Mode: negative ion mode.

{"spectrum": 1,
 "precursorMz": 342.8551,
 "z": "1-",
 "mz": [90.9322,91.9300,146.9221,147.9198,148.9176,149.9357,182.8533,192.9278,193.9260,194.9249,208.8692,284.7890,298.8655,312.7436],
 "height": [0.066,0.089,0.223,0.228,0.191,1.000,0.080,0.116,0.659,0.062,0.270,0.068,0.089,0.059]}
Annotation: Likely inorganic or metal-containing ion. tR 39.5 min. Energy setting: 21.5.

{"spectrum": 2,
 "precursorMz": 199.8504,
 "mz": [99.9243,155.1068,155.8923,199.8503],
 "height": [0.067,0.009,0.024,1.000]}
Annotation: Likely inorganic or metal-containing ion. A better scan would help confirm this. tR 39.4 min. Energy setting: 21.5.

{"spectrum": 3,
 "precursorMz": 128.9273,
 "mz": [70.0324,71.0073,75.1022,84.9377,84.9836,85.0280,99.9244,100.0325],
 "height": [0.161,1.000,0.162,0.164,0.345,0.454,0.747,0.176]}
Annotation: Likely inorganic or metal-containing ion. A better scan would help confirm this. The spectrum may be mixed. tR 39.4 min. Energy setting: 21.5.

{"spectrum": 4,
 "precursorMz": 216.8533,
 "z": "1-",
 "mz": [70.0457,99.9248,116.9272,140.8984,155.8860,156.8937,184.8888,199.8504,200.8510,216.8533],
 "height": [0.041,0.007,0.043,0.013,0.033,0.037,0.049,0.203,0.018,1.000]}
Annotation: Likely inorganic or metal-containing ion. tR 39.4 min. Energy setting: 21.5.

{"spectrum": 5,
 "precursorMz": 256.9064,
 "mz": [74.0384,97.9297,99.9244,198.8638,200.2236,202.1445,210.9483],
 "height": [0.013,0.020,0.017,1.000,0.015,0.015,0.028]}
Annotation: Likely inorganic or metal-containing ion. A better scan would help confirm this. tR 39.4 min. Energy setting: 21.5.

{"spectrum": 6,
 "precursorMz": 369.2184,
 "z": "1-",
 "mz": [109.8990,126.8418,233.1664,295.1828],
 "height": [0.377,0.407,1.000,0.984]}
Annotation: Best ion formula, uncertain: C22H29N2O3-. tR 39.5 min. Energy setting: 21.5.

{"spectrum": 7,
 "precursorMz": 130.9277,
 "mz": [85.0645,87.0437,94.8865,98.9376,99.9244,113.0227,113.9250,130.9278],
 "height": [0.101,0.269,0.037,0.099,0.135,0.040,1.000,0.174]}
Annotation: Likely inorganic or metal-containing ion. tR 39.4 min. Energy setting: 21.5.

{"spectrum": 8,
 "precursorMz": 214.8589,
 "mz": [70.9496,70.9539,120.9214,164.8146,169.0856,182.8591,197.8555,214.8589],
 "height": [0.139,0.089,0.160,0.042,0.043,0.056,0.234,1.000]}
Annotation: Likely inorganic or metal-containing ion. tR 39.4 min. Energy setting: 21.5.

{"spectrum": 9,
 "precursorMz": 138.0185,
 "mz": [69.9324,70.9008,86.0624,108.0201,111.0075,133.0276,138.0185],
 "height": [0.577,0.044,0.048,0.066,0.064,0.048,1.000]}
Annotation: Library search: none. No formula scored well. Mass differences fit HCN to 111.0075. tR 39.5 min. Energy setting: 21.5.

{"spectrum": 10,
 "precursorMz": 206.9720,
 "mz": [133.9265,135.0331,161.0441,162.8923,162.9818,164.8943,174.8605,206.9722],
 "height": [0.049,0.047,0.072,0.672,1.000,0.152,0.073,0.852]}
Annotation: Likely inorganic or metal-containing ion. The spectrum may be mixed. tR 39.4 min. Energy setting: 21.5.

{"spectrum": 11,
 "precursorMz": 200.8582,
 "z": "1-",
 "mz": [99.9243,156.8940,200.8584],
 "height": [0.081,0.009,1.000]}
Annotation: Likely inorganic or metal-containing ion. A better scan would help confirm this. tR 39.4 min. Energy setting: 21.5.

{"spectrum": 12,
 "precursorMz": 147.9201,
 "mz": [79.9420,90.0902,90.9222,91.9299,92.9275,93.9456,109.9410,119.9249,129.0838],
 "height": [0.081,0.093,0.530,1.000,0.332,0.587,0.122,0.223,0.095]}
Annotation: Likely inorganic or metal-containing ion. tR 39.4 min. Energy setting: 21.5.

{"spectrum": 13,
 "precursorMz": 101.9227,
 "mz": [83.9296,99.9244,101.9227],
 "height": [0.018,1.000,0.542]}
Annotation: Likely inorganic or metal-containing ion. A better scan would help confirm this. The spectrum may be mixed. tR 39.4 min. Energy setting: 21.5.

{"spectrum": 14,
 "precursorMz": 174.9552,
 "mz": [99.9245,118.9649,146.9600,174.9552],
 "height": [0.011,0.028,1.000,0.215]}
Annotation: Likely inorganic or metal-containing ion. tR 39.4 min. Energy setting: 21.5.

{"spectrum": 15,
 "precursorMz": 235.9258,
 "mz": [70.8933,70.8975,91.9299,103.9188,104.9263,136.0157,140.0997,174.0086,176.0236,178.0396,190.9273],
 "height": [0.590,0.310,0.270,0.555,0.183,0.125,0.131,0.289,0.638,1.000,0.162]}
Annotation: Likely inorganic or metal-containing ion. A better scan would help confirm this. tR 39.4 min. Energy setting: 21.5.

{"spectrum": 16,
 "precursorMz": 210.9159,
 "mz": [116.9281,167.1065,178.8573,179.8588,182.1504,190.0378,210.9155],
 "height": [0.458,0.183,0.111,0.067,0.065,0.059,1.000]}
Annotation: Likely inorganic or metal-containing ion. tR 39.4 min. Energy setting: 21.5.

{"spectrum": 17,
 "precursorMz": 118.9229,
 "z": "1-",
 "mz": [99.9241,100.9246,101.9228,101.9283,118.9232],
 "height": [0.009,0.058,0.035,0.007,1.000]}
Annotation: Likely inorganic or metal-containing ion. The spectrum may be mixed. tR 39.4 min. Energy setting: 21.5.

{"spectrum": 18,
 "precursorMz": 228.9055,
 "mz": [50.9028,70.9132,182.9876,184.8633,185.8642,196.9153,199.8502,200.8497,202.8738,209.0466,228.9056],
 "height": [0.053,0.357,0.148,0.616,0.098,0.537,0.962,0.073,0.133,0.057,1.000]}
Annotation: Likely inorganic or metal-containing ion. The spectrum may be mixed. tR 39.5 min. Energy setting: 21.5.

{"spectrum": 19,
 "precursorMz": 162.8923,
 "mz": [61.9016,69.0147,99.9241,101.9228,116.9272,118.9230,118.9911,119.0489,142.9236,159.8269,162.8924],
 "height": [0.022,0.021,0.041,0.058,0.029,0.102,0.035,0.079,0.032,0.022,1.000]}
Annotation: Likely inorganic or metal-containing ion. A better scan would help confirm this. tR 39.4 min. Energy setting: 21.5.

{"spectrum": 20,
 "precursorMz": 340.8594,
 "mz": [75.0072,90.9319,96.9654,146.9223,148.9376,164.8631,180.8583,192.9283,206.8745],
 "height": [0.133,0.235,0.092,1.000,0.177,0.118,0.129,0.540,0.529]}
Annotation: Likely inorganic or metal-containing ion. tR 39.4 min. Energy setting: 21.5.

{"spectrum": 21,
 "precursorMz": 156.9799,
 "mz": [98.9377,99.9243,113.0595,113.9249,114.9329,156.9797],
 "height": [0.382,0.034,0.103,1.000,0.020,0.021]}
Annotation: Likely inorganic or metal-containing ion. tR 39.4 min. Energy setting: 21.5.

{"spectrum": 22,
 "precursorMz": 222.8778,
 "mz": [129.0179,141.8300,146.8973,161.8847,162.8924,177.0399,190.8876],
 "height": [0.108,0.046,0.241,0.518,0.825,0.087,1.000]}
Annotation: Likely inorganic or metal-containing ion. tR 39.4 min. Energy setting: 21.5.

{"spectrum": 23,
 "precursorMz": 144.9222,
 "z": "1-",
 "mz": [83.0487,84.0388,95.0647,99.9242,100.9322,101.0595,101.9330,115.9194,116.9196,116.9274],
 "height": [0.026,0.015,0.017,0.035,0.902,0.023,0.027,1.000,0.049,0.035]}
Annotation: Likely inorganic or metal-containing ion. tR 39.4 min. Energy setting: 21.5.

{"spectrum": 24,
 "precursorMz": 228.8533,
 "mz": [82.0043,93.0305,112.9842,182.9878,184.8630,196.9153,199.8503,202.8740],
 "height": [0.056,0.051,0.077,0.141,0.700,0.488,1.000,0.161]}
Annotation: Likely inorganic or metal-containing ion. The spectrum may be mixed. tR 39.4 min. Energy setting: 21.5.

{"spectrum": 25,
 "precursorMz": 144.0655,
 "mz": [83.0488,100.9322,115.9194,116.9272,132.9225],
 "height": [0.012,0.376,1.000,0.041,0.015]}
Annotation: Likely inorganic or metal-containing ion. tR 39.4 min. Energy setting: 21.5.

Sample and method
Species: Solanum lycopersicum
Mass spectrometer: Thermo Q Exactive Plus Orbitrap
Preparation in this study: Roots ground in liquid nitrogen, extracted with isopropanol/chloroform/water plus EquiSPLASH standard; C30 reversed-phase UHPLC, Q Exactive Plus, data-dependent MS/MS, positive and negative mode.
Method: C30 reversed phase, negative mode
Strain: Moneymaker
Treatment: hypoxia (48 h waterlogging)
Extract: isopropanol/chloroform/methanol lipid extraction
Material: roots
Dataset: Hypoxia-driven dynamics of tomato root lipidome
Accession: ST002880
